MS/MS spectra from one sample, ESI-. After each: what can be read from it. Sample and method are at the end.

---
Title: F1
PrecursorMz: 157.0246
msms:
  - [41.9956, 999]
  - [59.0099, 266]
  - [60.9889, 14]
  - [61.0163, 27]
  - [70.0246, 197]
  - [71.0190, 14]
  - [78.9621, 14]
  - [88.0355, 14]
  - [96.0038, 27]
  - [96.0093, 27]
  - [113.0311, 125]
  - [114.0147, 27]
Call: C5H6N2O4, seen as [M-H]-; assigned to Dihydroorotic acid, O=C(O)C1CC(O)=NC(O)=N1. Much of the strong signal is not assigned to this ion.

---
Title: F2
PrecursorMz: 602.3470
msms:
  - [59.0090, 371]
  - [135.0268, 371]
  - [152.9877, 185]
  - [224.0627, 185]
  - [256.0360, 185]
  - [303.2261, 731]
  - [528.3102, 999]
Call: Tentative composition C30H53NO9P-.

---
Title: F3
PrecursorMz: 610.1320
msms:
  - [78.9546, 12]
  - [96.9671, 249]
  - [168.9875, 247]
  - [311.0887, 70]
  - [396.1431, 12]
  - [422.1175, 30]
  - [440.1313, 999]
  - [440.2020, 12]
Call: Formula candidates: C26H29NO14P-, score 0.12. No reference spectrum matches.

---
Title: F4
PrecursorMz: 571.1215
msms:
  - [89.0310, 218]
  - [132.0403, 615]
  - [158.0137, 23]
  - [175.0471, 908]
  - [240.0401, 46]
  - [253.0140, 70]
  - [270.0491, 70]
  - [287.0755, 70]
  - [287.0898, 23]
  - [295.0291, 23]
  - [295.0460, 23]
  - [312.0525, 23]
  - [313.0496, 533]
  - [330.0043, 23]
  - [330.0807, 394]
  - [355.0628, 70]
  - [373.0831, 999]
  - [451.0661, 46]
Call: Formula: undetermined. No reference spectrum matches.

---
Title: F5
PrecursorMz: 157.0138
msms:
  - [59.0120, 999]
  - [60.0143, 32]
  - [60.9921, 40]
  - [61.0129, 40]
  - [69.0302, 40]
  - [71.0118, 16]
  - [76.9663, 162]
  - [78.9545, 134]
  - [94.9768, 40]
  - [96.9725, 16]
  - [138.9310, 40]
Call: Tentative composition C6H5O5-.

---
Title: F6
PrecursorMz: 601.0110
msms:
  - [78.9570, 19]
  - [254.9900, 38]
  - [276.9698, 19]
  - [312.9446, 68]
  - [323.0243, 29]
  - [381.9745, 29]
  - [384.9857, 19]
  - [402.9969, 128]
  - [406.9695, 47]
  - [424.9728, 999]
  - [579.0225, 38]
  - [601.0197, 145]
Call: Likely inorganic or metal-containing ion.

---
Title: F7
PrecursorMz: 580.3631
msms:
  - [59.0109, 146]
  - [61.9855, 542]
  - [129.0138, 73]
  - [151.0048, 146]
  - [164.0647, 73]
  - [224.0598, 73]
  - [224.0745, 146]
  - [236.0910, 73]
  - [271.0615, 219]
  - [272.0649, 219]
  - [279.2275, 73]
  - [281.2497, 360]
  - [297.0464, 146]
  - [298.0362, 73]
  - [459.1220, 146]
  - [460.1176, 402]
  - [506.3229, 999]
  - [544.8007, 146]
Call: Tentative composition C28H55NO9P-. This spectrum alone may not be enough to confirm it.

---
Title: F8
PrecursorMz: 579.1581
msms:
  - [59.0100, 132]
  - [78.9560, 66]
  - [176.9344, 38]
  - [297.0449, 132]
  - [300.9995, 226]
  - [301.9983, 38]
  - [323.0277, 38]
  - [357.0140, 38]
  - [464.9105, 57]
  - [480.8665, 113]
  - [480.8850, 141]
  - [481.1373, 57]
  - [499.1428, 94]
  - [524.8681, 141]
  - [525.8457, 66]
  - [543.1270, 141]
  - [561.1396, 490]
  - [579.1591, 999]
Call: Mass differences fit H2O to 561.1396, 2 H2O to 543.1270. Formula candidates: C23H31O17-, score 0.16. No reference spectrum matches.

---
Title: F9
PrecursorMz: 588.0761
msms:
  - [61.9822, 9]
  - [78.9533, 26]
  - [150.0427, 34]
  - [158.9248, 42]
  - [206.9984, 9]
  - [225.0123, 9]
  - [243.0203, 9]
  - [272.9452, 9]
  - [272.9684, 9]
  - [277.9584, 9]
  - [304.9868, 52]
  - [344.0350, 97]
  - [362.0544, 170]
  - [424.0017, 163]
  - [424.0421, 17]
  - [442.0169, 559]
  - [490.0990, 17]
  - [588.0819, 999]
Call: Formula: undetermined. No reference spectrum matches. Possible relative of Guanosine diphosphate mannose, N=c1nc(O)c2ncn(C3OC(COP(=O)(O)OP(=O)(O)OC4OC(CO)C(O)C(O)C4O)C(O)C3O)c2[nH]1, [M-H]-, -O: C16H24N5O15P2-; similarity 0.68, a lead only.

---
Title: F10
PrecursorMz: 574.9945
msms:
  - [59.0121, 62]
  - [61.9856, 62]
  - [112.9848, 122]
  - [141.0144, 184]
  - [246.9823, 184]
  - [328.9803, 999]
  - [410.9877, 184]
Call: Likely inorganic or metal-containing ion.

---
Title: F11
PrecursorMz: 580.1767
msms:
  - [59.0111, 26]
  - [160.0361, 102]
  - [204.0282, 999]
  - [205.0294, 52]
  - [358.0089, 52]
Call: Formula candidates: C25H30N3O13-, score 0.08. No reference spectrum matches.

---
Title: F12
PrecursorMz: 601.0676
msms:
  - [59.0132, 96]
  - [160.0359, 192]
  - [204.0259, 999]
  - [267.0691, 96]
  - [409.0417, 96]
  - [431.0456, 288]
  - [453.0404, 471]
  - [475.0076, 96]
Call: Low-mass fragments fit 59.0132 C2H3O2-. Formula candidates: C16H26O22P-, score 0.13. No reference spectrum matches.

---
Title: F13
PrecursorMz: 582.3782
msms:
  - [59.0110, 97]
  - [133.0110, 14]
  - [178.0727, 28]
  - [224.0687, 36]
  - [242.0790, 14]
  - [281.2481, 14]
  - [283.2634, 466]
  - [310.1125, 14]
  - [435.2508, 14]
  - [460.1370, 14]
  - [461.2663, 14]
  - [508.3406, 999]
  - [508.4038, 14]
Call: Tentatively the lipid LPC 18:0 (C26H54NO7P, [M+CH3COO]-).

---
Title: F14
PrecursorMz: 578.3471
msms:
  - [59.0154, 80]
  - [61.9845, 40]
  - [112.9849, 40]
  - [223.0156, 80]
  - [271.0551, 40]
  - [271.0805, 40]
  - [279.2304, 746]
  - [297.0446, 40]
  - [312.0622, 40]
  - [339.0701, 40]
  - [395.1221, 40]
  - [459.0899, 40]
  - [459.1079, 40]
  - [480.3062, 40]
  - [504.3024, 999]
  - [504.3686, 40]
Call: Likely the lipid LPC 18:2 (C26H50NO7P, [M+CH3COO]-).

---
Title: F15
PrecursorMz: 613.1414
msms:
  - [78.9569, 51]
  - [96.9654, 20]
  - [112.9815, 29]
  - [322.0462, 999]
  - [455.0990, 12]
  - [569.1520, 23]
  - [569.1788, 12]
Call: [M-H]- of C20H31N4O16P, probably CMP-N-acetyl-beta-neuraminate, CC(=O)NC1C(O)CC(OP(=O)(O)OCC2OC(n3ccc(N)nc3=O)C(O)C2O)(C(=O)O)OC1C(O)C(O)CO.
Structure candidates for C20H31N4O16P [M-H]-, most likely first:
  CMP-N-acetyl-beta-neuraminate, CC(=O)NC1C(O)CC(OP(=O)(O)OCC2OC(n3ccc(N)nc3=O)C(O)C2O)(C(=O)O)OC1C(O)C(O)CO (0.72)
  not listed (0.28)
